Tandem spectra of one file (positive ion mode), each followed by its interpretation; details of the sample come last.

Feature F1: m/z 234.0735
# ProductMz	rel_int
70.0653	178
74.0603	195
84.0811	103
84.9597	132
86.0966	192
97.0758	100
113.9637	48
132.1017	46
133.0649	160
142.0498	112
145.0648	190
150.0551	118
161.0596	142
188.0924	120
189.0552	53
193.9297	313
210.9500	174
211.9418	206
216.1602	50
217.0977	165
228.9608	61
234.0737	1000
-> Best ion formula, uncertain: C10H13NNaO4+. Another ion of the same compound would help confirm this. Retention 0.7 min.

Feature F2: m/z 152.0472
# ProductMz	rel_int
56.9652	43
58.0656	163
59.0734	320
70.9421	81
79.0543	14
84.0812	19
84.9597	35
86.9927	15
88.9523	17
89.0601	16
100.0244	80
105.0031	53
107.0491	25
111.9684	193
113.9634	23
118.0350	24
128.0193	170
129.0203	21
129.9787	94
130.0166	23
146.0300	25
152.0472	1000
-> By mass alone: 107.0491 C7H7O+, 89.0601 C4H9O2+, 84.0812 C5H10N+, 58.0656 C3H8N+. Retention 0.7 min.

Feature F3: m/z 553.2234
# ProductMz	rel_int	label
81.0335	97	C5H5O+
84.0444	151	C4H6NO+
96.0442	33
98.0601	97	C5H8NO+
106.0654	36
108.0445	151	C6H6NO+
109.0284	270	C6H5O2+
126.0549	978	C6H8NO2+
127.0389	47	C6H7O3+
138.0548	1000	C7H8NO2+
144.0655	200	C6H10NO3+
150.0547	341	C8H8NO2+
168.0655	760	C8H10NO3+
186.0758	261	C8H12NO4+
204.0867	432	C8H14NO5+
210.0761	419	C10H12NO4+
228.0866	127	C10H14NO5+
294.0972	34
318.1173	104	C13H20NO8+
-> Ion C22H37N2O14+, likely [M+H]+ of C22H36N2O14; structure open. Retention 0.7 min.
Structure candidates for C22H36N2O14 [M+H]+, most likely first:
COC(=O)C(C)OC1C(NC(C)=O)C(O)OC(COC(C)=O)C1OC1OC(CO)C(O)C(O)C1NC(C)=O (in silico) (0.15)
none of these (0.85)

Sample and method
Sample origin: Mus musculus
Instrument: Q Exactive
Preparation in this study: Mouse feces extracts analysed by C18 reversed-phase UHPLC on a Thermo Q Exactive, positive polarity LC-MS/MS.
This injection: medium: normal chow diet; material: feces; genotype: Fpr1 knockout
Study: SEED - Fpr1
Tags: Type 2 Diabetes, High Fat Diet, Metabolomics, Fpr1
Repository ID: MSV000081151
